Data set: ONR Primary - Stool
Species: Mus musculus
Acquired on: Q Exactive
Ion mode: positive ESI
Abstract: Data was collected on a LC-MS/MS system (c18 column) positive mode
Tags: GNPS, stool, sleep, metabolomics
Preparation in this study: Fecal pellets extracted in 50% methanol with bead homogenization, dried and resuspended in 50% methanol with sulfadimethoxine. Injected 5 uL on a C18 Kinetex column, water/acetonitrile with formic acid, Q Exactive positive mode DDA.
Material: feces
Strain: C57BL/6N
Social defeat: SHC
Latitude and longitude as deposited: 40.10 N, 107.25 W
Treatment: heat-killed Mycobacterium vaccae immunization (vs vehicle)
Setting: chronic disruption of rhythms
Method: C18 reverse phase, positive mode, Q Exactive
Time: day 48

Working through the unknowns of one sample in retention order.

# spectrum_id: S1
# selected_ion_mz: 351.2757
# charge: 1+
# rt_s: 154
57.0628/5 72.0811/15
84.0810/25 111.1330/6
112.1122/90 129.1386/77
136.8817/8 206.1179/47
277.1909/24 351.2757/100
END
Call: Likely formula C19H34N4O2 ([M+H]+, ion C19H35N4O2+). Likely class: Phenols.
Fragment ions: 351.2757: C19H35N4O2+ (precursor); 277.1909: C16H25N2O2+ (C3H10N2 lost); 206.1179: C12H16NO2+; 129.1386: C7H17N2+; 112.1122: C7H14N+; 84.0810: C5H10N+; 72.0811: C4H10N+
Possible structures for C19H34N4O2 [M+H]+ (probability): NCCCNCCCCNCCCNC(=O)CCc1ccc(O)cc1 0.45; NCCCNCCCCNCCCNC(=O)CCc1ccccc1O 0.06; NCCCNCCCCNCCCNC(=O)CCc1cccc(O)c1 0.05; other 0.44

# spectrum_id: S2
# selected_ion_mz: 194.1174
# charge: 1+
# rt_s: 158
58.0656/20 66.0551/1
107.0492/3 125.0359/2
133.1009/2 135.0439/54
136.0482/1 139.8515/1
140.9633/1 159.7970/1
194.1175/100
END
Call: Tentatively (4-carboxyphenyl)methyl-trimethylazanium, C[N+](C)(C)Cc1ccc(C(=O)O)cc1 (C11H16NO2, [M]+).
Fragment ions: 194.1175: C11H16NO2+ (precursor); 135.0439: C8H7O2+ (C3H9N lost); 107.0492: C7H7O+ (C4H9NO lost); 58.0656: C3H8N+
Possible structures for C11H16NO2 [M]+ (probability): (4-carboxyphenyl)methyl-trimethylazanium, C[N+](C)(C)Cc1ccc(C(=O)O)cc1 0.57; (3-carboxyphenyl)methyl-trimethylazanium, C[N+](C)(C)Cc1cccc(C(=O)O)c1 0.06; other 0.37

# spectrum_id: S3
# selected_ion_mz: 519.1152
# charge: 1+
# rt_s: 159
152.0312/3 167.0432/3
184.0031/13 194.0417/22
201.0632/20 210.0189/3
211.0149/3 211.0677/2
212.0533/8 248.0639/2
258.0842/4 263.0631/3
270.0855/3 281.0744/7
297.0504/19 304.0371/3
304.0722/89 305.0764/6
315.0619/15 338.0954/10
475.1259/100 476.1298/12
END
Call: Likely formula C20H24N4O9S ([M+Na]+, ion C20H24N4NaO9S+). This ion alone may not settle the call.
Fragment ions: 475.1259: C19H24N4NaO7S+ (CO2 lost); 201.0632: C9H10N2NaO2+

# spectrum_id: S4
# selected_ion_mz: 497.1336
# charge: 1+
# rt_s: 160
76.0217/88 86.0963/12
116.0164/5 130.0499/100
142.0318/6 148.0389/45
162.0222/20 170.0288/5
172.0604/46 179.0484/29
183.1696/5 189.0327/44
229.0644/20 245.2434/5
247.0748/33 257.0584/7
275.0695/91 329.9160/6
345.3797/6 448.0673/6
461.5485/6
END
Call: Likely formula C20H24N4O9S ([M+H]+, ion C20H25N4O9S+).
Fragment ions: 172.0604: C7H10NO4+; 170.0288: C3H8NO7+; 162.0222: C5H8NO3S+; 148.0389: C8H6NO2+; 142.0318: C6H8NOS+; 130.0499: C5H8NO3+; 116.0164: C4H6NOS+; 86.0963: C5H12N+; 76.0217: C2H6NS+

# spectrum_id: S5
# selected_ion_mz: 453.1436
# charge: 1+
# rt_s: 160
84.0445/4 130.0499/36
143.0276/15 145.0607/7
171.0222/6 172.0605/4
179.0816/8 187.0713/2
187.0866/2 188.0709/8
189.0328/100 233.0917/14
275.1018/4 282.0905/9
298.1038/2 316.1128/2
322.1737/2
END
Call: Likely formula C19H24N4O7S ([M+H]+, ion C19H25N4O7S+).
Fragment ions: 282.0905: C12H16N3O3S+; 233.0917: C12H13N2O3+; 188.0709: C11H10NO2+; 179.0816: C9H11N2O2+; 172.0605: C7H10NO4+; 145.0607: C5H9N2O3+; 143.0276: C5H7N2OS+; 130.0499: C5H8NO3+; 84.0445: C4H6NO+
Possible structures for C19H24N4O7S [M+H]+ (probability): CC(=O)NC(CCC(=O)NC(CSC=Nc1ccccc1)C(=O)NCC(=O)O)C(=O)O (in silico) 0.18; other 0.82

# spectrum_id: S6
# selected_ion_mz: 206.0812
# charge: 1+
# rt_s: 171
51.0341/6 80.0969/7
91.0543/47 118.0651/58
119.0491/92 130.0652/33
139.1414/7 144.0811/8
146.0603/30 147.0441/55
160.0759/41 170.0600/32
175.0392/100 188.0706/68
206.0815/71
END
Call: Tentatively Indolelactic acid, O=C(O)C(O)Cc1c[nH]c2ccccc12 (C11H11NO3, [M+H]+).
Fragment ions: 206.0815: C11H12NO3+ (precursor); 188.0706: C11H10NO2+ (H2O lost); 175.0392: C10H7O3+ (CH5N lost); 170.0600: C11H8NO+ (2 H2O lost); 160.0759: C10H10NO+ (CH2O2 lost); 147.0441: C9H7O2+ (C2H5NO lost); 146.0603: C9H8NO+ (C2H4O2 lost); 144.0811: C10H10N+ (CH2O3 lost); 130.0652: C9H8N+ (C2H4O3 lost); 119.0491: C8H7O+ (C3H5NO2 lost); 118.0651: C8H8N+ (C3H4O3 lost); 91.0543: C7H7+
Possible structures for C11H11NO3 [M+H]+ (probability): Indolelactic acid, O=C(O)C(O)Cc1c[nH]c2ccccc12 0.58; other 0.42

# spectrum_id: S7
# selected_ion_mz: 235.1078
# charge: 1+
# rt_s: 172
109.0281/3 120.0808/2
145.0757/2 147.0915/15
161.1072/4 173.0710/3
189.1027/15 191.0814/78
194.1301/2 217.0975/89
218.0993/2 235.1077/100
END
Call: Tentatively 4-(2-hydroxyethyl)-6,7-dimethyl-1H-quinoxaline-2,3-dione, Cc1cc2[nH]c(=O)c(=O)n(CCO)c2cc1C (C12H14N2O3, [M+H]+).
Fragment ions: 235.1077: C12H15N2O3+ (precursor); 217.0975: C12H13N2O2+ (H2O lost); 191.0814: C10H11N2O2+ (C2H4O lost); 189.1027: C11H13N2O+ (CH2O2 lost); 161.1072: C10H13N2+ (C2H2O3 lost); 147.0915: C9H11N2+ (C3H4O3 lost)
Possible structures for C12H14N2O3 [M+H]+ (probability): 4-(2-hydroxyethyl)-6,7-dimethyl-1H-quinoxaline-2,3-dione, Cc1cc2[nH]c(=O)c(=O)n(CCO)c2cc1C 0.56; other 0.44

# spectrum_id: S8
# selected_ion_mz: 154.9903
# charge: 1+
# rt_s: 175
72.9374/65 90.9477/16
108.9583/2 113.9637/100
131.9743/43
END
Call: Likely inorganic or metal-containing ion.

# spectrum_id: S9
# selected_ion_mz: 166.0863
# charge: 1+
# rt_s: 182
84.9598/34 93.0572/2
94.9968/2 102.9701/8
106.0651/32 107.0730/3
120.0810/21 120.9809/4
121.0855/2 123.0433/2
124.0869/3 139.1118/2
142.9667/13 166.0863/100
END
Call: Likely formula C9H11NO2 ([M+H]+, ion C9H12NO2+).

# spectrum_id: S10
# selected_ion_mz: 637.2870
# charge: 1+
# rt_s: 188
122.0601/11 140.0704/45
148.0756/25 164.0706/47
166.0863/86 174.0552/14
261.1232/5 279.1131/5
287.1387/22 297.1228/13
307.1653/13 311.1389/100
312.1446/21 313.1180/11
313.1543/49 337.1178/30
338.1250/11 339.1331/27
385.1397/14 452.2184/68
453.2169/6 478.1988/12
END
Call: Ion formula probably C33H41N4O9+. This scan alone may not settle the call.
Fragment ions: 453.2169: C29H29N2O3+; 452.2184: C25H30N3O5+; 385.1397: C20H21N2O6+; 339.1331: C19H19N2O4+; 338.1250: C16H20NO7+; 337.1178: C19H17N2O4+; 313.1543: C18H21N2O3+; 313.1180: C17H17N2O4+; 311.1389: C18H19N2O3+; 307.1653: C16H23N2O4+; 297.1228: C17H17N2O3+; 287.1387: C16H19N2O3+; 279.1131: C17H15N2O2+; 261.1232: C14H17N2O3+; 174.0552: C10H8NO2+; 166.0863: C9H12NO2+; 164.0706: C9H10NO2+; 148.0756: C9H10NO+; 140.0704: C7H10NO2+; 122.0601: C7H8NO+

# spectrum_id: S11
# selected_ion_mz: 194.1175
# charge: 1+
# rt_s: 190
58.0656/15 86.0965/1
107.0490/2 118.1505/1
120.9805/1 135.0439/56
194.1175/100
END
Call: Tentatively (4-carboxyphenyl)methyl-trimethylazanium, C[N+](C)(C)Cc1ccc(C(=O)O)cc1 (C11H16NO2, [M]+).
Fragment ions: 194.1175: C11H16NO2+ (precursor); 135.0439: C8H7O2+ (C3H9N lost); 58.0656: C3H8N+
Possible structures for C11H16NO2 [M]+ (probability): (4-carboxyphenyl)methyl-trimethylazanium, C[N+](C)(C)Cc1ccc(C(=O)O)cc1 0.58; (3-carboxyphenyl)methyl-trimethylazanium, C[N+](C)(C)Cc1cccc(C(=O)O)c1 0.06; other 0.36

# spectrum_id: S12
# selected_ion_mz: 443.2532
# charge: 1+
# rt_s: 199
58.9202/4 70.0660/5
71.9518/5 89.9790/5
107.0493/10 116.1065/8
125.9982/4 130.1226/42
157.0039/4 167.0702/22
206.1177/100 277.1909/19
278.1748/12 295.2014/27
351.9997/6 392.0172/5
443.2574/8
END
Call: Likely formula C25H34N2O5 ([M+H]+, ion C25H35N2O5+).
Fragment ions: 443.2574: C25H35N2O5+ (precursor); 295.2014: C16H27N2O3+; 278.1748: C16H24NO3+; 277.1909: C16H25N2O2+; 206.1177: C12H16NO2+; 167.0702: C9H11O3+; 130.1226: C7H16NO+; 116.1065: C6H14NO+; 107.0493: C7H7O+; 70.0660: C4H8N+
Possible structures for C25H34N2O5 [M+H]+ (probability): O=C(CCc1ccc(O)cc1)NCCCN(CCCCO)C(=O)CCc1ccc(O)cc1 (in silico) 0.18; other 0.82

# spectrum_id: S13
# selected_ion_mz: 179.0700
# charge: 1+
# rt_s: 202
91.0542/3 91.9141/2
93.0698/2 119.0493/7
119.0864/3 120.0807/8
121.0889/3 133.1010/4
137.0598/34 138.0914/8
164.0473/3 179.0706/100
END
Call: Mass differences fit C2H2O to 137.0598, C2H4O2 to 119.0493. Candidate ion formulas, none certain: C10H11O3+ (score 0.90, explains 52%). Assuming C10H11O3+: peaks explained: 137.0598 C8H9O2+, 119.0493 C8H7O+, 93.0698 C7H9+, 91.0542 C7H7+. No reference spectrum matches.

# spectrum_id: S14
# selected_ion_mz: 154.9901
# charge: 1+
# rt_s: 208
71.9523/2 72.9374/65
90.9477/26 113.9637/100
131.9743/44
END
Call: Likely inorganic or metal-containing ion.

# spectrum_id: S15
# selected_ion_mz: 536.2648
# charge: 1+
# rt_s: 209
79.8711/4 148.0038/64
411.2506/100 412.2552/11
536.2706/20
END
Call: Tentatively CC(CCC(=O)NCCS(=O)(=O)O)C1CCC2C3C(O)CC4CC(O)CCC4(C)C3CC(=O)C12C or a related isomer (C26H43NO7S, [M+Na]+).
Fragment ions: 536.2706: C26H43NNaO7S+ (precursor); 411.2506: C24H36NaO4+
Possible structures for C26H43NO7S [M+Na]+ (probability): CC(CCC(=O)NCCS(=O)(=O)O)C1CCC2C3C(O)CC4CC(=O)CCC4(C)C3CC(O)C12C 0.30; 7-oxo-taurodeoxycholate, CC(CCC(=O)NCCS(=O)(=O)O)C1CCC2C3C(=O)CC4CC(O)CCC4(C)C3CC(O)C12C 0.19; CC(CCC(=O)NCCS(=O)(=O)O)C1CCC2C3C(O)CC4CC(O)CCC4(C)C3CC(=O)C12C 0.07; other 0.44

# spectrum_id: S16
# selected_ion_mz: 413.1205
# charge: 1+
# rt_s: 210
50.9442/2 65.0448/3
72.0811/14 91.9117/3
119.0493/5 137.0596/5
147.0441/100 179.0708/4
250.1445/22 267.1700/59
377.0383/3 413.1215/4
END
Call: Ion formula probably C20H22NaO8+.
Fragment ions: 413.1215: C20H22NaO8+ (precursor); 179.0708: C10H11O3+; 147.0441: C9H7O2+; 137.0596: C8H9O2+; 119.0493: C8H7O+

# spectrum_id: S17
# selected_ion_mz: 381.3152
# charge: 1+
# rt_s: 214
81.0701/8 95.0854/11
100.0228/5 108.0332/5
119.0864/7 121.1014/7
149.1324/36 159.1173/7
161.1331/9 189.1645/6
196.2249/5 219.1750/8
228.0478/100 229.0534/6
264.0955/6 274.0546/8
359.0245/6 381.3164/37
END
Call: Fragments with one fitting formula: 161.1331 C12H17+, 159.1173 C12H15+, 149.1324 C11H17+, 121.1014 C9H13+, 95.0854 C7H11+, 81.0701 C6H9+. No formula scored well. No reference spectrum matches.

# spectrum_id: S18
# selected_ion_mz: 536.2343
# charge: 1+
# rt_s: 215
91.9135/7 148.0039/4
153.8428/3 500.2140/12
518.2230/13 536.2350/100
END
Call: Mass differences fit H2O to 518.2230, 2 H2O to 500.2140. No formula scored well. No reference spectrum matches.

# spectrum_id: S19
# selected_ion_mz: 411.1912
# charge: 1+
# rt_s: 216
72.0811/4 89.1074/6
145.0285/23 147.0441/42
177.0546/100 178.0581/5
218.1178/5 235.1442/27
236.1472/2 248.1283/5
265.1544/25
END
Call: [M+H]+ of C23H26N2O5, probably COc1cc(C=CC(=O)NCCCCNC(=O)C=Cc2ccc(O)cc2)ccc1O.
Fragment ions: 265.1544: C14H21N2O3+; 248.1283: C14H18NO3+; 235.1442: C13H19N2O2+; 218.1178: C13H16NO2+; 177.0546: C10H9O3+ feruloyl acylium; 147.0441: C9H7O2+ coumaroyl acylium; 145.0285: C9H5O2+; 89.1074: C4H13N2+; 72.0811: C4H10N+
Possible structures for C23H26N2O5 [M+H]+ (probability): COc1cc(C=CC(=O)NCCCCNC(=O)C=Cc2ccc(O)cc2)ccc1O 0.71; Coumaroyl feruloylputrescine, COc1cc(C=CC(=O)N(CCCCN)C(=O)C=Cc2ccc(O)cc2)ccc1O 0.04; other 0.25

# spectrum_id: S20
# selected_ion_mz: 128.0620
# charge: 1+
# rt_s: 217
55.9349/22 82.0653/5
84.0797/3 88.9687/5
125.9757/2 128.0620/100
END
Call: Likely inorganic or metal-containing ion. This scan alone may not settle the call.

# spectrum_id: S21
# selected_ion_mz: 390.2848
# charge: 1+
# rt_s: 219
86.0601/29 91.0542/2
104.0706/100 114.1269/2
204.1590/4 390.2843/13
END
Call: Ion formula probably C20H40NO6+. This ion alone may not settle the call.

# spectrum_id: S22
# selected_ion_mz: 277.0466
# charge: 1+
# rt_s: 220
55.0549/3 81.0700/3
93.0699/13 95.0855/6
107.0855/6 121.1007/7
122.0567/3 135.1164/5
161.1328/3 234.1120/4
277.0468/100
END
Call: Candidate ion formulas, none certain: C10H14O7P+ (score 0.58, explains 66%). Top candidate: [M+H]+ of C10H13O7P. Assuming C10H14O7P+: main product ions: 121.1007 C9H13+, 107.0855 C8H11+, 95.0855 C7H11+, 93.0699 C7H9+, 81.0700 C6H9+, 55.0549 C4H7+. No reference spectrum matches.
